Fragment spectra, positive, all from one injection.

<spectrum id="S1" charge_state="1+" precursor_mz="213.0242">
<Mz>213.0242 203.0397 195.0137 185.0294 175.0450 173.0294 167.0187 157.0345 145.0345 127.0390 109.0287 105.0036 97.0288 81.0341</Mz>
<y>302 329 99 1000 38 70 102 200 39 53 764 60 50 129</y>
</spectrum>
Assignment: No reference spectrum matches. No confident formula. Precursor loses CO to 185.0294, CH2O2 to 167.0187. Retention time: 0.9 min.

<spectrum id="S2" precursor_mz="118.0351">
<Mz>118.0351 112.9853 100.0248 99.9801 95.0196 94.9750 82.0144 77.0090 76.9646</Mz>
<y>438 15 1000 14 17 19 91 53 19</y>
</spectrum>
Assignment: Likely magnesium adduct ion: MgC2H8NO3+. Retention time: 1.1 min.

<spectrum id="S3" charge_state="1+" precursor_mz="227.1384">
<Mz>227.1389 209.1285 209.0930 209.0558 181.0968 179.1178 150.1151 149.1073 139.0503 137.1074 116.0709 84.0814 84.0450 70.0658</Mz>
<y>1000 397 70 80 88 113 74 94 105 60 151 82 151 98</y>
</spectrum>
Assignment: Likely formula C11H18N2O3 ([M+H]+, ion C11H19N2O3+). This scan alone may not settle the call. Retention time: 1.3 min.
Assigned peaks: 70.0658 C4H8N+ | 84.0450 C4H6NO+ | 84.0814 C5H10N+ | 116.0709 C5H10NO2+ | 137.1074 C8H13N2+ (C3H6O3 lost) | 139.0503 C6H7N2O2+ (C5H12O lost) | 149.1073 C9H13N2+ (C2H6O3 lost) | 150.1151 C9H14N2+• | 179.1178 C10H15N2O+ (CH4O2 lost) | 181.0968 C9H13N2O2+ (C2H6O lost) | 209.1285 C11H17N2O2+ (H2O lost) | 227.1389 C11H19N2O3+ precursor

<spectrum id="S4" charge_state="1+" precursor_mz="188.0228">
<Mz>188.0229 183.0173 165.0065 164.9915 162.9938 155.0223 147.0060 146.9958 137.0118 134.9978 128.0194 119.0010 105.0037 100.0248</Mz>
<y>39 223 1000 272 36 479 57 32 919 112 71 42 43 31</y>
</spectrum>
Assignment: Likely calcium adduct ion: CaC5H10NO4+. Retention time: 1.1 min.

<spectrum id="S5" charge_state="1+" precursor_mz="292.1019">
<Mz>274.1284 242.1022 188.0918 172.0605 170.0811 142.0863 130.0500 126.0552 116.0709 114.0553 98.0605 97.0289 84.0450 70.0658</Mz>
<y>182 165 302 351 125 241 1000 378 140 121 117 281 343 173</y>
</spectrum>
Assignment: Likely formula C11H17NO8 ([M+H]+, ion C11H18NO8+). Retention time: 1.4 min.
Possible structures for C11H17NO8 [M+H]+ (probability): 0.11 N-Fructosyl pyroglutamate, O=C(O)C1CCC(=O)N1CC1(O)OC(CO)C(O)C1O | 0.05 O=C(O)C1CCC(=O)N1C1OC(CO)C(O)C(O)C1O (in silico) | 0.04 O=C(O)C1CCC(=O)N1C1(CO)OC(CO)C(O)C1O | 0.80 something else
Assigned peaks: 70.0658 C4H8N+ | 84.0450 C4H6NO+ | 97.0289 C5H5O2+ | 98.0605 C5H8NO+ | 114.0553 C5H8NO2+ | 116.0709 C5H10NO2+ | 126.0552 C6H8NO2+ | 130.0500 C5H8NO3+ | 142.0863 C7H12NO2+ | 170.0811 C8H12NO3+ | 172.0605 C7H10NO4+ | 188.0918 C8H14NO4+

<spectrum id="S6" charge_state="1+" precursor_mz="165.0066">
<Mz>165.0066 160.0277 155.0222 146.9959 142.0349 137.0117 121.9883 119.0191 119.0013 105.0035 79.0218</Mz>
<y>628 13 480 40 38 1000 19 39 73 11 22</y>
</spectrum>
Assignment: Likely calcium adduct ion: CaC3H9O5+. Retention time: 0.8 min.

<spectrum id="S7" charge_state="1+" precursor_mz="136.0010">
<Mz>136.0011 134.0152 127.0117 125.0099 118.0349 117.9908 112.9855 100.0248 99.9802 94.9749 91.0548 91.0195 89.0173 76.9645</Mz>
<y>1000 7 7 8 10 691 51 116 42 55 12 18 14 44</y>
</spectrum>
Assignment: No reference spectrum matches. No confident formula. Precursor loses H2O to 117.9908, HCl to 100.0248. Retention time: 1.1 min.

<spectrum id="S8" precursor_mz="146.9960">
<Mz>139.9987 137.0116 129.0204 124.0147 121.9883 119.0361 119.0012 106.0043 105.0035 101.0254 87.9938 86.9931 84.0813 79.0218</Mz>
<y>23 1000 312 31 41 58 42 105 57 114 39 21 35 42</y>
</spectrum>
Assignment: Reads as metal adduct ion. Retention time: 0.9 min.

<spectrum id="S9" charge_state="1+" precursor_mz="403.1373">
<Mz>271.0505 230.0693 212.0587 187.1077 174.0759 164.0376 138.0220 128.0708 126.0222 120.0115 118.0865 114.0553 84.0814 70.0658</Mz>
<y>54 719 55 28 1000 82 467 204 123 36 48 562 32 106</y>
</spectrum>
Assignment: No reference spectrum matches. No confident formula. Small ions: 128.0708 C6H10NO2+, 114.0553 C5H8NO2+. Retention time: 1.3 min.

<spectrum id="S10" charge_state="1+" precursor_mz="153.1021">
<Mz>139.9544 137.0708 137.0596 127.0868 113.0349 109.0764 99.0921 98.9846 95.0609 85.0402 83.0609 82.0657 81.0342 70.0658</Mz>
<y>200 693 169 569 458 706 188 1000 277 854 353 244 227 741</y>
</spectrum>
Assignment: Composition C8H13N2O+; not identified further. Retention time: 1.4 min.
Assigned peaks: 70.0658 C4H8N+ (C4H5NO lost) | 81.0342 C5H5O+ (C3H8N2 lost) | 82.0657 C5H8N+ (C3H5NO lost) | 83.0609 C4H7N2+ (C4H6O lost) | 85.0402 C3H5N2O+ (C5H8 lost) | 95.0609 C5H7N2+ (C3H6O lost) | 99.0921 C5H11N2+ (C3H2O lost) | 109.0764 C6H9N2+ (C2H4O lost) | 127.0868 C6H11N2O+ (C2H2 lost) | 137.0708 C7H9N2O+ (CH4 lost)

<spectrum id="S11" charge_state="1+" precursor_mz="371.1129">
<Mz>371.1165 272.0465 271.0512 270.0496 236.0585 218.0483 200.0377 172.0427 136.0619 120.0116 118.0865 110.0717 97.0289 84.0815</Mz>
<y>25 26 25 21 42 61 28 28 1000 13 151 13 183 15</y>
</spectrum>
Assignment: [M+H]+ of C13H18N6O5S, probably s-adenosyl-l-cysteine, Nc1ncnc2c1ncn2C1OC(CSCC(N)C(=O)O)C(O)C1O. Class: 5'-deoxyribonucleosides. Retention time: 1.3 min.
Possible structures for C13H18N6O5S [M+H]+ (probability): 0.71 s-adenosyl-l-cysteine, Nc1ncnc2c1ncn2C1OC(CSCC(N)C(=O)O)C(O)C1O | 0.29 something else
Assigned peaks: 97.0289 C5H5O2+ | 118.0865 C5H12NO2+ | 136.0619 C5H6N5+ protonated adenine | 218.0483 C8H12NO4S+ | 236.0585 C8H14NO5S+ (*C1OC(CSCC(N)C(=O)O)C(O)C1O) | 371.1165 C13H19N6O5S+ precursor

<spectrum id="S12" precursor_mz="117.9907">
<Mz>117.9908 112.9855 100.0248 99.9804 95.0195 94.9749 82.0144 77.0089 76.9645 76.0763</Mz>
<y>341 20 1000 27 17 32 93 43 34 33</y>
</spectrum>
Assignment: Likely magnesium adduct ion: MgC2H5NOCl+. Retention time: 1.1 min.

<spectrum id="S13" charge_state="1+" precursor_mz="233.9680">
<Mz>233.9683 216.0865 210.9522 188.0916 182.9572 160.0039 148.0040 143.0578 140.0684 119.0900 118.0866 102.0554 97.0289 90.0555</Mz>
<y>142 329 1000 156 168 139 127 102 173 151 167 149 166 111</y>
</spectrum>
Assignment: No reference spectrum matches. No confident formula. Retention time: 1.2 min.

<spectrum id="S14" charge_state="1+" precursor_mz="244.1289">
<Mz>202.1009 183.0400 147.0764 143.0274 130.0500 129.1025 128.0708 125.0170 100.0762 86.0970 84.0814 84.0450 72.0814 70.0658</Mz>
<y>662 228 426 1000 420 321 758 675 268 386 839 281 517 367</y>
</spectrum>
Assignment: Tentative composition C10H18N3O4+. Class: Carboxylic acids and derivatives. Retention time: 1.4 min.
Assigned peaks: 70.0658 C4H8N+ | 72.0814 C4H10N+ | 84.0450 C4H6NO+ | 84.0814 C5H10N+ | 86.0970 C5H12N+ | 100.0762 C5H10NO+ | 128.0708 C6H10NO2+ | 129.1025 C6H13N2O+ | 130.0500 C5H8NO3+ | 147.0764 C5H11N2O3+ (C5H7NO lost)

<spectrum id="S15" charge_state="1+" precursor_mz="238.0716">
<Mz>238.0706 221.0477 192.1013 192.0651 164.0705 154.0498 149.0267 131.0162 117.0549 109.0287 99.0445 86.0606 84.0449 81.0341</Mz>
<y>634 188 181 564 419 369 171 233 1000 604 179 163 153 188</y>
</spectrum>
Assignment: Tentative composition C11H12NO5+. This scan alone may not settle the call. Retention time: 1.5 min.
Possible structures for C11H11NO5 [M+H]+ (probability): 0.29 O=C(CN1C(=O)CCC1C(=O)O)c1ccco1 | 0.71 something else
Assigned peaks: 81.0341 C5H5O+ | 84.0449 C4H6NO+ | 86.0606 C4H8NO+ | 99.0445 C5H7O2+ | 109.0287 C6H5O2+ | 117.0549 C5H9O3+ | 154.0498 C7H8NO3+ (C4H4O2 lost) | 164.0705 C9H10NO2+ (C2H2O3 lost) | 192.0651 C10H10NO3+ (CH2O2 lost) | 238.0706 C11H12NO5+ precursor

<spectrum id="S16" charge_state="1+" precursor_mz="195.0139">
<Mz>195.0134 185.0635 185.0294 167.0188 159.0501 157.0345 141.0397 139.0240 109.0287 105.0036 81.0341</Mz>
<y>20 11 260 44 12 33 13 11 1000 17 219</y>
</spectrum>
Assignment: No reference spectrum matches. Candidate ion formulas, none certain: C6H11O3S2+, score 0.23. Retention time: 0.9 min.

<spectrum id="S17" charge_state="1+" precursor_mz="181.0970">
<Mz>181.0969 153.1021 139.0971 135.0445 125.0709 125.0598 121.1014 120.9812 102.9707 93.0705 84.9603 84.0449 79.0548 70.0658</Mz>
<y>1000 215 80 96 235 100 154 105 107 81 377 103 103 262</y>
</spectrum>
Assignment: Tentative composition C9H13N2O2+. Retention time: 0.7 min.
Assigned peaks: 70.0658 C4H8N+ | 79.0548 C6H7+ | 84.0449 C4H6NO+ (C5H7NO lost) | 93.0705 C7H9+ (C2H4N2O2 lost) | 125.0598 C7H9O2+ (C2H4N2 lost) | 125.0709 C6H9N2O+ (C3H4O lost) | 135.0445 C8H7O2+ (CH6N2 lost) | 153.1021 C8H13N2O+ (CO lost) | 181.0969 C9H13N2O2+ precursor

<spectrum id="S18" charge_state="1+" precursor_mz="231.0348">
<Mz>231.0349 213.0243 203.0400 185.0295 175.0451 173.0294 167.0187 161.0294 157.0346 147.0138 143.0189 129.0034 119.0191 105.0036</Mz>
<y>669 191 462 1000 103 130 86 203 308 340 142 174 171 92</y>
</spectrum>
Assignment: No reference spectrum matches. No confident formula. Precursor loses H2O to 213.0243, CO to 203.0400, CH2O2 to 185.0295, C2H2O3 to 157.0346. Retention time: 0.8 min.

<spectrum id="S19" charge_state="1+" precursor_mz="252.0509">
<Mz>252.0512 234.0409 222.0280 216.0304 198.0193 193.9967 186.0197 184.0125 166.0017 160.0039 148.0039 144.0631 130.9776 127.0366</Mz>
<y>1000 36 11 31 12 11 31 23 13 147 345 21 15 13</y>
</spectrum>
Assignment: Tentatively TES, O=S(=O)(O)CCNC(CO)(CO)CO (C6H15NO6S, [M+Na]+). Class: Organic sulfonic acids and derivatives. Retention time: 1.2 min.
Possible structures for C6H15NO6S [M+Na]+ (probability): 0.54 TES, O=S(=O)(O)CCNC(CO)(CO)CO | 0.13 O=S(=O)(O)CCNCC(O)C(O)CO | 0.04 O=S(=O)(O)CCNCC(O)(CO)CO (in silico) | 0.29 something else
Assigned peaks: 130.9776 C2H4NaO3S+ | 144.0631 C4H11NNaO3+ | 148.0039 C2H7NNaO3S+ | 160.0039 C3H7NNaO3S+ (C3H8O3 lost) | 234.0409 C6H13NNaO5S+ (H2O lost) | 252.0512 C6H15NNaO6S+ precursor

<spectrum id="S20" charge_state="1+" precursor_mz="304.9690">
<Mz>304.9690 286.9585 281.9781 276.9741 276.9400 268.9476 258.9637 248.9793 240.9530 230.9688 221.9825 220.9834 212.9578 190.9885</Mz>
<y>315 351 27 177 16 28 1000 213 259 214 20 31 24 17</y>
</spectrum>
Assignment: Reads as inorganic or metal-containing ion. Retention time: 1.0 min.

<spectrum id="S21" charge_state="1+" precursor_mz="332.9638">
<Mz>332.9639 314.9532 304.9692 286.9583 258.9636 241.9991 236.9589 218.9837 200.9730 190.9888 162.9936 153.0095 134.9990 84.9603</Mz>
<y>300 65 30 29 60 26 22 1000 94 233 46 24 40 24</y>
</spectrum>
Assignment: Reads as inorganic or metal-containing ion. Retention time: 1.0 min.

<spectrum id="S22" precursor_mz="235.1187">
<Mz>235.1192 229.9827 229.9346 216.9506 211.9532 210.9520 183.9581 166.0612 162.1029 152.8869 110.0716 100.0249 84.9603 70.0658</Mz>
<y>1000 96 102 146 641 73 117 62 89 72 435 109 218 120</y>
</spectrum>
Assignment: Tentative composition C11H15N4O2+. Retention time: 0.8 min.

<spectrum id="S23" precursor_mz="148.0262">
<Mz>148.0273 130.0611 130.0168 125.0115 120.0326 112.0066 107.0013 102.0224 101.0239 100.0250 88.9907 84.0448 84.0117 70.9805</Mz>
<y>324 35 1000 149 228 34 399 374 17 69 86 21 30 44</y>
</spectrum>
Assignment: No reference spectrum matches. No confident formula. Precursor loses H2O to 130.0168, CO to 120.0326. Retention time: 1.1 min.

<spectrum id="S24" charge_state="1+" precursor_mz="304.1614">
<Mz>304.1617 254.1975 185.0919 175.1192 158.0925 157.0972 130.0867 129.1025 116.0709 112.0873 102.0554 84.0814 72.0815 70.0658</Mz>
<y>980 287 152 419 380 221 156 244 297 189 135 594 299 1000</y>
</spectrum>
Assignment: Likely formula C11H21N5O5 ([M+H]+, ion C11H22N5O5+). Retention time: 1.3 min.
Assigned peaks: 70.0658 C4H8N+ | 72.0815 C4H10N+ | 84.0814 C5H10N+ | 102.0554 C4H8NO2+ | 112.0873 C5H10N3+ | 116.0709 C5H10NO2+ | 129.1025 C6H13N2O+ | 130.0867 C6H12NO2+ | 157.0972 C7H13N2O2+ | 158.0925 C6H12N3O2+ | 175.1192 C6H15N4O2+ | 185.0919 C8H13N2O3+ | 304.1617 C11H22N5O5+ precursor

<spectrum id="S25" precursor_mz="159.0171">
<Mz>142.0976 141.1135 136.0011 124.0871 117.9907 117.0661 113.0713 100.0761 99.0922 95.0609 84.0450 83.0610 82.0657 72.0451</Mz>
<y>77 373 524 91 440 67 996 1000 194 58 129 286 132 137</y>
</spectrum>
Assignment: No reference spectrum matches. No confident formula. Retention time: 1.1 min.

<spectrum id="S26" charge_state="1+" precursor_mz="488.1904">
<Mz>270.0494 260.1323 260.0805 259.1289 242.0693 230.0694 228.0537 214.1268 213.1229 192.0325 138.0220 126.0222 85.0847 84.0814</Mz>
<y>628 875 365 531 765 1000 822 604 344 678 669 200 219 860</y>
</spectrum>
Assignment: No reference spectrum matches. No confident formula. Small ions: 84.0814 C5H10N+. Retention time: 1.4 min.

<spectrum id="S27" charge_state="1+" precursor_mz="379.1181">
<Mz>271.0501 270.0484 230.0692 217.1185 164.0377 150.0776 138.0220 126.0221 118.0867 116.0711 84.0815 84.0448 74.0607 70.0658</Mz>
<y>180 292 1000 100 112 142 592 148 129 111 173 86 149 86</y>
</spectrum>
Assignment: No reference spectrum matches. Candidate ion formulas, none certain: C15H19N6O4S+, score 0.26. Small ions: 150.0776 C6H8N5+, 118.0867 C5H12NO2+, 116.0711 C5H10NO2+, 84.0448 C4H6NO+. Retention time: 1.4 min.

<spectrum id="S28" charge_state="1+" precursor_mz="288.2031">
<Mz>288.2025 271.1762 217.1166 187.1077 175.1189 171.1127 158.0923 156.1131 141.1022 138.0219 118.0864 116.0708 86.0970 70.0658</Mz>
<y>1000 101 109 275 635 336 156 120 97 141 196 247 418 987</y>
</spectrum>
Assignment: Tentatively CCC(C)C(NC(=O)C(N)CCCN=C(N)N)C(=O)O or a related isomer (C12H25N5O3, [M+H]+). Class: Carboxylic acids and derivatives. Retention time: 1.3 min.
Assigned peaks: 70.0658 C4H8N+ | 86.0970 C5H12N+ | 116.0708 C5H10NO2+ | 118.0864 C5H12NO2+ | 141.1022 C7H13N2O+ | 156.1131 C7H14N3O+ | 158.0923 C6H12N3O2+ | 171.1127 C8H15N2O2+ | 175.1189 C6H15N4O2+ | 187.1077 C8H15N2O3+ | 271.1762 C12H23N4O3+ (NH3 lost) | 288.2025 C12H26N5O3+ precursor

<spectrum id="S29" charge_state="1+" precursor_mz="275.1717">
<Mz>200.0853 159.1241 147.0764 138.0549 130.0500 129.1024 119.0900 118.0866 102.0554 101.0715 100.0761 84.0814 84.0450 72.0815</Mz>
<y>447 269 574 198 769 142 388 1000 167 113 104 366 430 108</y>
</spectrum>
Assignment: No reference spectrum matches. No confident formula. Small ions: 159.1241 C6H15N4O+, 147.0764 C5H11N2O3+, 138.0549 C7H8NO2+, 130.0500 C5H8NO3+, 129.1024 C6H13N2O+, 118.0866 C5H12NO2+, 102.0554 C4H8NO2+, 101.0715 C4H9N2O+, 100.0761 C5H10NO+, 84.0814 C5H10N+, 84.0450 C4H6NO+. Retention time: 1.4 min.

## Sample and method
Sample origin: Streptomyces cattleya
Acquired on: Q Exactive
Medium: R5A
Extract: methanol
Genotype: wild type
Title: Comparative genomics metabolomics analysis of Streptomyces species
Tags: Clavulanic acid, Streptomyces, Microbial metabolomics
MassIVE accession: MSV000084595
